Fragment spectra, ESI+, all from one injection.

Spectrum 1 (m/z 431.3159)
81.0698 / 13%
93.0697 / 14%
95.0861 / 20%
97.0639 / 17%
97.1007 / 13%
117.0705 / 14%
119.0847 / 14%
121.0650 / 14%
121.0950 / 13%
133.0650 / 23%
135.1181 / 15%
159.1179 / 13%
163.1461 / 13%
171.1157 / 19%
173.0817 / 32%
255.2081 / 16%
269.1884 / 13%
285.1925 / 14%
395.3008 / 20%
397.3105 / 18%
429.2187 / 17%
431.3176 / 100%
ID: Ion formula C27H43O4+; adduct and structure open. Retention time: 435 s.

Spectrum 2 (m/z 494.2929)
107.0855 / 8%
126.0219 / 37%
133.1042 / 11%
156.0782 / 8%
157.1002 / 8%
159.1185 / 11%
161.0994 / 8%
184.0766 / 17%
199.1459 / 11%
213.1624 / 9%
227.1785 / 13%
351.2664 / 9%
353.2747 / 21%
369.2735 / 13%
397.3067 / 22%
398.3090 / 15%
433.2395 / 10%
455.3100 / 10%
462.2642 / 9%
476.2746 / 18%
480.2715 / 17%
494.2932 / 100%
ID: Mass differences fit C2H8NO4P to 353.2747. Fragments with one fitting formula: 159.1185 C12H15+, 107.0855 C8H11+. Formula: undetermined. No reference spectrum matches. Retention time: 434 s.

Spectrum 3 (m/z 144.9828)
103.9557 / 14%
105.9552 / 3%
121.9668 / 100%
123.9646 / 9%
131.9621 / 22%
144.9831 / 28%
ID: Likely inorganic or metal-containing ion. Retention time: 439 s.

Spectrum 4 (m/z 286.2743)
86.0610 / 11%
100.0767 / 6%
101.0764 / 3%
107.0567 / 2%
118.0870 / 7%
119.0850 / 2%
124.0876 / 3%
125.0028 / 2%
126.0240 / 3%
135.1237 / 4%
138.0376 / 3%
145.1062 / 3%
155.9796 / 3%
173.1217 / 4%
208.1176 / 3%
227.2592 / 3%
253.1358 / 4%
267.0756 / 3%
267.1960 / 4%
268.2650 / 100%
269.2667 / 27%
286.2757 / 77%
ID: Mass differences fit H2O to 268.2650. Ion C17H36NO2+, likely [M+H]+ of C17H35NO2; structure open. Retention time: 442 s.

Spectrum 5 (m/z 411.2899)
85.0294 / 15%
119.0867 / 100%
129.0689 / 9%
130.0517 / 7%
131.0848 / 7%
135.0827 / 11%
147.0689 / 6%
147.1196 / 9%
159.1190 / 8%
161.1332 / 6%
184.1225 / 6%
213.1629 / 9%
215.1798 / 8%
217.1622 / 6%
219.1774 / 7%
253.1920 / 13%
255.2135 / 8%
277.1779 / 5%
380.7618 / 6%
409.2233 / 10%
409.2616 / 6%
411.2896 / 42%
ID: Ion formula probably C27H39O3+. Retention time: 428 s.

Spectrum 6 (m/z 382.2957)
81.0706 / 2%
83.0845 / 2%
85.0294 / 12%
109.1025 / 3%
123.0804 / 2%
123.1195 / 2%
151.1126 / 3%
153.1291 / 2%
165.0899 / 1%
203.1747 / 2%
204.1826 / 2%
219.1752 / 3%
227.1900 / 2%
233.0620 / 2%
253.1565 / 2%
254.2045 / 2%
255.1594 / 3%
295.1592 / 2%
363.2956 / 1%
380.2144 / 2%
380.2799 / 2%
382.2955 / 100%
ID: Ion formula probably C22H40NO4+. Retention time: 436 s.

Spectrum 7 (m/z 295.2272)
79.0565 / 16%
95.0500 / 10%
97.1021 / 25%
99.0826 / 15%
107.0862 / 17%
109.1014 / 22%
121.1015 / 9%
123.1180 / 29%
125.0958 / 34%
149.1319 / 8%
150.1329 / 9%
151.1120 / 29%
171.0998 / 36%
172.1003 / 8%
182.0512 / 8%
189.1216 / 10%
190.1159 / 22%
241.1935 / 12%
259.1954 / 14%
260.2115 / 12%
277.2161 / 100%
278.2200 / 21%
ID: Ion formula C18H31O3+; adduct and structure open. Retention time: 432 s.

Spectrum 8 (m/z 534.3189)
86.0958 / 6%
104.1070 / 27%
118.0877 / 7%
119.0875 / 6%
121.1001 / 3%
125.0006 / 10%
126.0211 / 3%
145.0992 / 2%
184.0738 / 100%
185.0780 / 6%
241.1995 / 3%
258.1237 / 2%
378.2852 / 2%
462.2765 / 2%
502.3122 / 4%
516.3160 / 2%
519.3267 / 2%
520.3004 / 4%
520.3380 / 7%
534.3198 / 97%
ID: Ion formula probably C26H49NO8P+. Class: Glycerophospholipids. Retention time: 429 s.

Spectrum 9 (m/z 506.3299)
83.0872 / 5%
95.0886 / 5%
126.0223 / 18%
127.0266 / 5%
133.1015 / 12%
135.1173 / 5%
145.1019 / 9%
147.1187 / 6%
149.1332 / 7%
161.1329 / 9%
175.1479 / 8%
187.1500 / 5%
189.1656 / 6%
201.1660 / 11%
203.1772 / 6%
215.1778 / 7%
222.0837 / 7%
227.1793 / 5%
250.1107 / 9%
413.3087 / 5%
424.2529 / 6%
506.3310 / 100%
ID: Ion formula C29H48NO4S+; adduct and structure open. Retention time: 428 s.

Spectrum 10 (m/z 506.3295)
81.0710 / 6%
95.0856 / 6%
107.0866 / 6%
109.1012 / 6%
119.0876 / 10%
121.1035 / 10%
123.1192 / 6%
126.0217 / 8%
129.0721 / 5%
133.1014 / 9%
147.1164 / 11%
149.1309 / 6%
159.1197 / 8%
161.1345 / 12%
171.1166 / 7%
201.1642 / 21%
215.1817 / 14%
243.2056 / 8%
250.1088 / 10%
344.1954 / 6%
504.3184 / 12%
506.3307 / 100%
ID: Ion formula probably C29H48NO4S+. Retention time: 429 s.

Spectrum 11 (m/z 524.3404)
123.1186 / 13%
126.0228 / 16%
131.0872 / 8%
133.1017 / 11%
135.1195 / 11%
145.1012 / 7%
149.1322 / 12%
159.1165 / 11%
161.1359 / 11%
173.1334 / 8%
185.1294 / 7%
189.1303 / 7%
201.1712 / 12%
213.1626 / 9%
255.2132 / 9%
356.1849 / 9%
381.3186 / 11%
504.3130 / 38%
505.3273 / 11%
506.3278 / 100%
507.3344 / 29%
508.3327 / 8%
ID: Ion C29H50NO5S+, likely [M+H]+ of C29H49NO5S; structure open. Retention time: 430 s.

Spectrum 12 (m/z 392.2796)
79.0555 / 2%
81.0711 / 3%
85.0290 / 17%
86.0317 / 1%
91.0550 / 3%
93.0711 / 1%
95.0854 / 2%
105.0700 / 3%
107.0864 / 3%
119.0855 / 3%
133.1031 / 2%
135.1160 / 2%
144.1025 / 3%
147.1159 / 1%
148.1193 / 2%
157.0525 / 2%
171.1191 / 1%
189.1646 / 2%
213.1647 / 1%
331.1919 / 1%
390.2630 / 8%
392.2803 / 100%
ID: A weak lead: CAR 16:4, C23H37NO4, [M+H]+. Retention time: 432 s.

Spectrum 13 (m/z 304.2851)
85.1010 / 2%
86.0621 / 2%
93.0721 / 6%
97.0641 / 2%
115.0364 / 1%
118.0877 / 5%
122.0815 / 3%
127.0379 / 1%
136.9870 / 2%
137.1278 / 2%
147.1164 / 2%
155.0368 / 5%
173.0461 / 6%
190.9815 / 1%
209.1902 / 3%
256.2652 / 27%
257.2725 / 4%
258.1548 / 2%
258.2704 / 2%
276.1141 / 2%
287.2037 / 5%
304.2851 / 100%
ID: Ion formula probably C17H38NO3+. Retention time: 438 s.

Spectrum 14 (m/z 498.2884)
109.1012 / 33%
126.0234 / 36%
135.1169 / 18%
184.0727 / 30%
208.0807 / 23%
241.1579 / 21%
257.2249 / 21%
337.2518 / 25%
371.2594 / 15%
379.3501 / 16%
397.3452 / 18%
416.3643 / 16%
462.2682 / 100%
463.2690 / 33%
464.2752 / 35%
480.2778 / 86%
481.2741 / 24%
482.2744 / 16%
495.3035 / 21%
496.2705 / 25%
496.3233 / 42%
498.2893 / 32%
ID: Mass differences fit 2 H2O to 462.2682. Fragments with one fitting formula: 135.1169 C10H15+, 109.1012 C8H13+. Formula: undetermined. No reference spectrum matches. Retention time: 442 s.

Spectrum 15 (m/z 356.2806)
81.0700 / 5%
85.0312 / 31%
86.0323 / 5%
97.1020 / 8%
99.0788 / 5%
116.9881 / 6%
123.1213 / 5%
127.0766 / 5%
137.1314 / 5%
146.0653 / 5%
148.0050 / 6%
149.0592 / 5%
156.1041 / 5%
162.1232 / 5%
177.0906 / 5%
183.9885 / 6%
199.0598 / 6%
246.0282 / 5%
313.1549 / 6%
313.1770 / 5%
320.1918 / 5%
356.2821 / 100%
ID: Ion formula C20H38NO4+; adduct and structure open. A better scan would help confirm this. Retention time: 434 s.

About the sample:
Organism or sample type: Mus musculus
Acquired on: maXis 4G
Preparation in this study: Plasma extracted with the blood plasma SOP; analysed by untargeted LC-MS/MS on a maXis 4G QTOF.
Group: germ-free mouse
Project: Nobel twin study blood plasma
Tags: blood, serum, twins, NAFLD, Cirrhosis
